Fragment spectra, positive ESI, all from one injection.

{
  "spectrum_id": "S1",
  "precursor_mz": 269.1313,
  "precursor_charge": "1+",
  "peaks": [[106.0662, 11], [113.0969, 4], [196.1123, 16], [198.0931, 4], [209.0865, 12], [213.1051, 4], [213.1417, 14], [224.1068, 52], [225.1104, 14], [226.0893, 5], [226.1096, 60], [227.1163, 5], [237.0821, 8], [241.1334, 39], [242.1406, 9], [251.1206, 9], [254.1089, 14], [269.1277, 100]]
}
Likely formula C16H16N2O2 ([M+H]+, ion C16H17N2O2+). (p = 0.71). Eluted at 273 s.

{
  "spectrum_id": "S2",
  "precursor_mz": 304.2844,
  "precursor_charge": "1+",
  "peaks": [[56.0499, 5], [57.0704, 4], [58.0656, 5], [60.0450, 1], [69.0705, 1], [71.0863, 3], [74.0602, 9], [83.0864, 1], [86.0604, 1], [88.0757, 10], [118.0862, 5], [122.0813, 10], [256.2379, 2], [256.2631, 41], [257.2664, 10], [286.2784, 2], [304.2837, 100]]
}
[M+H]+ of C17H37NO3; a weak lead is N,N-bis(2-hydroxyethyl)tridecan-1-amine oxide, CCCCCCCCCCCCC[N+]([O-])(CCO)CCO or something close to it. (p = 0.55). Eluted at 280 s.
Ranked candidates for C17H37NO3 [M+H]+: N,N-bis(2-hydroxyethyl)tridecan-1-amine oxide, CCCCCCCCCCCCC[N+]([O-])(CCO)CCO (0.55); something else (0.45)

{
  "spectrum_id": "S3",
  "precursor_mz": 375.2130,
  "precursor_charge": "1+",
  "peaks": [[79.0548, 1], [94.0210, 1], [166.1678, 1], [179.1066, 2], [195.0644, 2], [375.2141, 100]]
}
Tentative composition C20H32NaO5+. (p = 0.63). Eluted at 281 s.
Ranked candidates for C20H32O5 [M+Na]+: PGI2, CCCCCC(O)C=CC1C(O)CC2OC(=CCCCC(=O)O)CC21 (0.11); something else (0.89)

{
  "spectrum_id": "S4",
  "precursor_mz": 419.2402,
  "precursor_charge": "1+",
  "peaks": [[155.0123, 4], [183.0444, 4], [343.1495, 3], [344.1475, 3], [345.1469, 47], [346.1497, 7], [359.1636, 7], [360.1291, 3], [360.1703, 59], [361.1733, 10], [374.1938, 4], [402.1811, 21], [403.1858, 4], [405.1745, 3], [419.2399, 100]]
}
Ion formula C22H36NaO6+; adduct and structure open. This ion alone may not settle the call. Much of the strong signal is not assigned to this ion. Eluted at 282 s.

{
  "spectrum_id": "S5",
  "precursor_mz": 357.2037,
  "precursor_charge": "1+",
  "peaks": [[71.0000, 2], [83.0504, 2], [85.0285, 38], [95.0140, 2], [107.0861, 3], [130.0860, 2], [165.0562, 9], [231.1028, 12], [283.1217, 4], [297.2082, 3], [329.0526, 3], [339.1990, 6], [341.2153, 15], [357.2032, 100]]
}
Tentative composition C20H30NaO4+. This ion alone may not settle the call. (p = 0.86). Eluted at 282 s.

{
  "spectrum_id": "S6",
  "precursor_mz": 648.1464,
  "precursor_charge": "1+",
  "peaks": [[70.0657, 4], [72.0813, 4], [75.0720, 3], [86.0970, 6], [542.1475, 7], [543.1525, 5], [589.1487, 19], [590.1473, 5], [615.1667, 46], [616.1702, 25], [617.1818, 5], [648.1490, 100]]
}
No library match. No formula scored well. Low-mass fragments fit 86.0970 C5H12N+, 72.0813 C4H10N+, 70.0657 C4H8N+. Eluted at 287 s.

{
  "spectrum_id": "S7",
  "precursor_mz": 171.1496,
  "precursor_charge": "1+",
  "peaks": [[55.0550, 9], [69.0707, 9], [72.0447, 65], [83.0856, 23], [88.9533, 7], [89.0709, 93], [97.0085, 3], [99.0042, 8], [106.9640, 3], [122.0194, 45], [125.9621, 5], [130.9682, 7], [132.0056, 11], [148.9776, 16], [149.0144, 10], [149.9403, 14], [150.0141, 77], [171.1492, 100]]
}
Tentatively 3-Cyclohexyl-1,1-dimethylurea, CN(C)C(=O)NC1CCCCC1 (C9H18N2O, [M+H]+). (p = 0.61). Eluted at 288 s.
Ranked candidates for C9H18N2O [M+H]+: 3-Cyclohexyl-1,1-dimethylurea, CN(C)C(=O)NC1CCCCC1 (0.61); something else (0.39)

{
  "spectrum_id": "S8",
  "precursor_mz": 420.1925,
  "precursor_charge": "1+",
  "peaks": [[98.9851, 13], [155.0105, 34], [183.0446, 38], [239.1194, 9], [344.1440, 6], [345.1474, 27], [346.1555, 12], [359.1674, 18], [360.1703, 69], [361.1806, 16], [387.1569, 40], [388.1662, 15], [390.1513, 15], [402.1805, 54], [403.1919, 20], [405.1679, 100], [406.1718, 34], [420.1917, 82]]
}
Likely formula C24H25N3O4 ([M+H]+, ion C24H26N3O4+). (p = 0.89). Eluted at 288 s.

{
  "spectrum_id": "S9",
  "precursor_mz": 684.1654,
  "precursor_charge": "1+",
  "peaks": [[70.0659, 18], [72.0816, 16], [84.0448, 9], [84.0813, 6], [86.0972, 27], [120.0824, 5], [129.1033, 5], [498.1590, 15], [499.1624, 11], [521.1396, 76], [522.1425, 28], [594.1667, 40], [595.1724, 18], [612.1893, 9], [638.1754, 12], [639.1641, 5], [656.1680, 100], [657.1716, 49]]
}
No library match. No formula scored well. Mass differences fit CO to 656.1680. Low-mass fragments fit 129.1033 C6H13N2O+, 86.0972 C5H12N+, 84.0813 C5H10N+, 84.0448 C4H6NO+, 72.0816 C4H10N+, 70.0659 C4H8N+. Commonly read as 86.0972 (leucine or isoleucine immonium), 70.0659 (proline immonium), though other structures fit. Eluted at 288 s.

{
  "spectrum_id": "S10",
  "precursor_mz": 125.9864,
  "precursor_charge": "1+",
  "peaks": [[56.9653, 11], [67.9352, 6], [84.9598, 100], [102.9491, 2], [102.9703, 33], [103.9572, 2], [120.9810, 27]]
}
Probably not a sample metabolite as such: calcium adduct ion, CaC3H4NO2+. (p = 0.65). Eluted at 290 s.

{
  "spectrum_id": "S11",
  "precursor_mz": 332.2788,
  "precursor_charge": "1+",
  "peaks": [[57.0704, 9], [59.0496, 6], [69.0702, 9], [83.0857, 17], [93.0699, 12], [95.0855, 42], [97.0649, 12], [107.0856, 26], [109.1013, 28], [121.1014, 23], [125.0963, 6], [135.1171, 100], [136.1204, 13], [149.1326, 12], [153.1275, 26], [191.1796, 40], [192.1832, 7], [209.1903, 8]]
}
Likely formula C18H34O4 ([M+NH4]+, ion C18H38NO4+). (p = 0.88). Eluted at 291 s.
Ranked candidates for C18H34O4 [M+NH4]+: CC(C)CC(C)(C#CC(C)(CC(C)C)OCCO)OCCO (0.29); something else (0.71)

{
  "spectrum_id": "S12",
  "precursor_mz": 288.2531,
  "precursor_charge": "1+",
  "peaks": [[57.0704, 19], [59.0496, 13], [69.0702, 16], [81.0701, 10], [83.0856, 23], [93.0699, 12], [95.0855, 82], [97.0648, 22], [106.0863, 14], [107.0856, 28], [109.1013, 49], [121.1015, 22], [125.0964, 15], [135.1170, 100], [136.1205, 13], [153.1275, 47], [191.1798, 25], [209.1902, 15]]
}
Likely formula C16H30O3 ([M+NH4]+, ion C16H34NO3+). (p = 0.87). Eluted at 291 s.
Ranked candidates for C16H30O3 [M+NH4]+: 7-(2-hydroxyethoxy)-2,4,7,9-tetramethyldec-5-yn-4-ol, CC(C)CC(C)(O)C#CC(C)(CC(C)C)OCCO (0.18); something else (0.82)

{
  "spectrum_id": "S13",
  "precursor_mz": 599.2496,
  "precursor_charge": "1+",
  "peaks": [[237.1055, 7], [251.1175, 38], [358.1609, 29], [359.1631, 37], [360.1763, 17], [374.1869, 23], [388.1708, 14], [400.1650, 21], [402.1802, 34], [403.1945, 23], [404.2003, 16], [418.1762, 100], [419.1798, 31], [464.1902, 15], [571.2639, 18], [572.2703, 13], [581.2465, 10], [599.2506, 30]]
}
Likely formula C33H34N4O7 ([M+H]+, ion C33H35N4O7+). (p = 0.76). Eluted at 292 s.

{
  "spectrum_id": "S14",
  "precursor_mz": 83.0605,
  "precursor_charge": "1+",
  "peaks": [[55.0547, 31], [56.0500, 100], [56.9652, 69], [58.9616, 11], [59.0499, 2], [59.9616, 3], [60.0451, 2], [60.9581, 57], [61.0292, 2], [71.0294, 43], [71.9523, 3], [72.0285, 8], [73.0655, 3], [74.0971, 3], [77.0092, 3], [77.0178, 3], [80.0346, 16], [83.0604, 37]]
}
Likely formula C4H6N2 ([M+H]+, ion C4H7N2+). Much of the strong signal is not assigned to this ion. Eluted at 292 s.

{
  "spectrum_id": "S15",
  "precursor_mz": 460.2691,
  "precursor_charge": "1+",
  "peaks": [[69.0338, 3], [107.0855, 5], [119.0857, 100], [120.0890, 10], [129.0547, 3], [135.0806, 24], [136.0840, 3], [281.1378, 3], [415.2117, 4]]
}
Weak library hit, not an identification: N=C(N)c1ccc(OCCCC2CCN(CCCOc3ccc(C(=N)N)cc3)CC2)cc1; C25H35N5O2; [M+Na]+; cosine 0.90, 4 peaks. No formula scored well. Low-mass fragments fit 119.0857 C9H11+. Eluted at 293 s.

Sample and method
Organism: Mus musculus
MS platform: Q-Exactive
Preparation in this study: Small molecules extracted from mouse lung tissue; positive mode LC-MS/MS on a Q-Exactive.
Latitude and longitude as deposited: 32.84 N, 117.26 W
Medium: high-fat diet
Setting: On counter
Time: 4 weeks
Treatment: air control
Method: positive mode LC-MS/MS, Q-Exactive
Material: lung tissue
Genotype: LDLR knockout
Title: Mouse Lung Tissue Extract
Tags: Mouse, Lung
MassIVE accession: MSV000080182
